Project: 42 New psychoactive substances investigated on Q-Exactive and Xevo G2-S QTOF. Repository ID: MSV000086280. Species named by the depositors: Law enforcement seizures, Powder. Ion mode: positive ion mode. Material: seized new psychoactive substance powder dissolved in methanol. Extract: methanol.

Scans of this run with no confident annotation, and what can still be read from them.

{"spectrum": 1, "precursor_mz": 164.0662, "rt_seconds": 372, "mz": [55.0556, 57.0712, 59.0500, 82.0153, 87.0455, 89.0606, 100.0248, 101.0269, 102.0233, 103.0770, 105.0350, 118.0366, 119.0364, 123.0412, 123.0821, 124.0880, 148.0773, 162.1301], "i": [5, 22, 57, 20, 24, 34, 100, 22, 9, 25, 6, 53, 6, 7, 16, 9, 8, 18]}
Likely magnesium adduct ion: MgC6H10N3O+. A better scan would help confirm this.

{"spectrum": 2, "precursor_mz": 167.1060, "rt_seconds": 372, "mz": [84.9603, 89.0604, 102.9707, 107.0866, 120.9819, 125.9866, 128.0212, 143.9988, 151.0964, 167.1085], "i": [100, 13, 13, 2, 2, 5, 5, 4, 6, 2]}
Tentative composition C10H15O2+. Possibly formed in the source. Much of the strong signal is not assigned to this ion.

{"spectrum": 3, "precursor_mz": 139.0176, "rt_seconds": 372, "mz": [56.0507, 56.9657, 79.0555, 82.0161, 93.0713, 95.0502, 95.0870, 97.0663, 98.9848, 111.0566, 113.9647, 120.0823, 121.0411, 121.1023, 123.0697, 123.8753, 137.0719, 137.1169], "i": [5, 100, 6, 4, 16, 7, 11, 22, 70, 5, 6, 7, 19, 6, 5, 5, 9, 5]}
Likely calcium adduct ion: CaC4H7N2O+. A better scan would help confirm this.

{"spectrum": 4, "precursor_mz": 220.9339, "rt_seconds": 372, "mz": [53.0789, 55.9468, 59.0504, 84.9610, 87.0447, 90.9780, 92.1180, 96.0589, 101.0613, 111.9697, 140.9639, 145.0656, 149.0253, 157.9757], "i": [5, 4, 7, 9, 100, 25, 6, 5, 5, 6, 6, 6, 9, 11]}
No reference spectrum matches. No formula scored well.

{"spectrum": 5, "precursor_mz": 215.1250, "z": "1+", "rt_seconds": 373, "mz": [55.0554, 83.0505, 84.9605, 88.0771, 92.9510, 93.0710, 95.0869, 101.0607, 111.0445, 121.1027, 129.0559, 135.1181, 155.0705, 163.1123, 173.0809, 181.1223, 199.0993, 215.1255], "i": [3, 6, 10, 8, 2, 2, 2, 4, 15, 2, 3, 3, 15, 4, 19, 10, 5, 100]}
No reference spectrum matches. No formula scored well.

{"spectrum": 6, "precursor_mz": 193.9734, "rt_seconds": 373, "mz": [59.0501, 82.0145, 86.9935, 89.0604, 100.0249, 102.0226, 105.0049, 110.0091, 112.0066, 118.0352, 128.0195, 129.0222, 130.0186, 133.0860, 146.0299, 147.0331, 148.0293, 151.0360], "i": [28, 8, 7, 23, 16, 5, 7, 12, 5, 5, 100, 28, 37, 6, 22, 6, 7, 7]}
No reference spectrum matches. No formula scored well.

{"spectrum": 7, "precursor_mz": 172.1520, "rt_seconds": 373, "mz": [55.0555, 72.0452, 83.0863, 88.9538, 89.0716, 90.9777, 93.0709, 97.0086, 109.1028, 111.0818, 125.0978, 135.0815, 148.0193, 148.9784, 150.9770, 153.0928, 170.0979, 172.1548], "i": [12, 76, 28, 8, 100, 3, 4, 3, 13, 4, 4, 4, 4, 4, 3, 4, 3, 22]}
[M+H]+ of C9H18N2O; best candidate, uncertain: 3-Cyclohexyl-1,1-dimethylurea, CN(C)C(=O)NC1CCCCC1. What was isolated is the M+1 isotope of that ion.

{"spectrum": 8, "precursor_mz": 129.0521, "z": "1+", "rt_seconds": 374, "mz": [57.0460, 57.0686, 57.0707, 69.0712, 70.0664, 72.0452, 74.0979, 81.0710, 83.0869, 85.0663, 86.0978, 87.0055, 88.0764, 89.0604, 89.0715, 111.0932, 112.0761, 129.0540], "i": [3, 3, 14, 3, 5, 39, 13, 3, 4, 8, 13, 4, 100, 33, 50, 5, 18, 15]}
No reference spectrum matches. No formula scored well. By mass alone: 89.0604 C4H9O2+, 72.0452 C3H6NO+, 57.0707 C4H9+. Commonly read as 89.0604 (polyethylene glycol unit), though other structures fit.

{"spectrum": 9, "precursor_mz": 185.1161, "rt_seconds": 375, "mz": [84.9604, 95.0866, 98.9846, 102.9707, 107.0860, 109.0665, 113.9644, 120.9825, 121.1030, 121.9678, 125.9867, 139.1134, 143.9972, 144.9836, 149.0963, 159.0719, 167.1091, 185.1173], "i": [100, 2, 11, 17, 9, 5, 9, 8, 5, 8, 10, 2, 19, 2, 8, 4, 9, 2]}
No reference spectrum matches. No formula scored well. By mass alone: 109.0665 C7H9O+, 107.0860 C8H11+.

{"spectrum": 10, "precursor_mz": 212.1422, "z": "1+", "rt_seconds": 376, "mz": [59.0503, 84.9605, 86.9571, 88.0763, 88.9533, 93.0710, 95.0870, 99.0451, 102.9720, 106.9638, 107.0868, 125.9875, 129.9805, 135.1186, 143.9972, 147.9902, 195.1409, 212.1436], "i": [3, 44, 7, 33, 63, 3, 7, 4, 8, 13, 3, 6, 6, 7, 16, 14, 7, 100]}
Tentative composition C13H19NNa+. This ion alone may not settle the call. Much of the strong signal is not assigned to this ion.

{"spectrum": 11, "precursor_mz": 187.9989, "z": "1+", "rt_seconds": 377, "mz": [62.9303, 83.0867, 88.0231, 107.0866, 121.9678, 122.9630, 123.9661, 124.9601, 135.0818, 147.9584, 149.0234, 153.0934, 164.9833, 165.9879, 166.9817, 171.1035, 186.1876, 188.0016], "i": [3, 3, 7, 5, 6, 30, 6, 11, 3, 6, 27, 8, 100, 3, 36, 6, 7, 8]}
Likely inorganic or metal-containing ion.

{"spectrum": 12, "precursor_mz": 276.1951, "z": "1+", "rt_seconds": 377, "mz": [57.0710, 84.0824, 121.0650, 122.0692, 135.0461, 140.1198, 140.1434, 149.0251, 157.0513, 170.9593, 205.1227, 276.1961], "i": [5, 5, 87, 5, 26, 3, 71, 5, 6, 4, 35, 100], "assignment": ["C4H9+", "C5H10N+", "C8H9O+", "", "C8H7O2+ methylenedioxybenzyl or methoxybenzoyl", "", "C9H18N+", "", "", "", "C13H17O2+ (loss of C4H9N)", "C17H26NO2+ (precursor)"]}
Likely 1-(4-methoxyphenyl)-2-pyrrolidin-1-ylhexan-1-one, CCCCC(C(=O)c1ccc(OC)cc1)N1CCCC1 (C17H25NO2, [M+H]+). Class: Organooxygen compounds.
Structure candidates for C17H25NO2 [M+H]+, most likely first: 76% 1-(4-methoxyphenyl)-2-pyrrolidin-1-ylhexan-1-one, CCCCC(C(=O)c1ccc(OC)cc1)N1CCCC1 | 24% something else

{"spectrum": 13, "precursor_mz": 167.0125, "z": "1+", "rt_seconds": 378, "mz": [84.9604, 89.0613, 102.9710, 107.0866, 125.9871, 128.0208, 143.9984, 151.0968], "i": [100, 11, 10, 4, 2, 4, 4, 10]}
Likely inorganic or metal-containing ion.

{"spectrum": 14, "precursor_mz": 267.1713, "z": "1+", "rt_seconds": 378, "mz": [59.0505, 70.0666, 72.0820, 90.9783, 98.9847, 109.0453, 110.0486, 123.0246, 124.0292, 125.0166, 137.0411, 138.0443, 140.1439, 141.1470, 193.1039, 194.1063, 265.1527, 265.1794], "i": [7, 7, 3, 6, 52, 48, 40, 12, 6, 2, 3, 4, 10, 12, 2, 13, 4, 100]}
Ion C12H28O4P+, likely [M+H]+ of C12H27O4P; structure open. Much of the strong signal is not assigned to this ion.

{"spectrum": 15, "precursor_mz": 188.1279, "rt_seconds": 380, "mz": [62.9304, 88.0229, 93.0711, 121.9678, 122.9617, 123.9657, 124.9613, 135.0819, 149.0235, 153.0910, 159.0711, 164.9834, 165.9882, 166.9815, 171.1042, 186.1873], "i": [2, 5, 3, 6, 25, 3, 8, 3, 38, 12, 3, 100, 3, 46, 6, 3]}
Ion C9H18NO3+, likely [M+NH4]+ of C9H14O3; structure open. Much of the strong signal is not assigned to this ion.
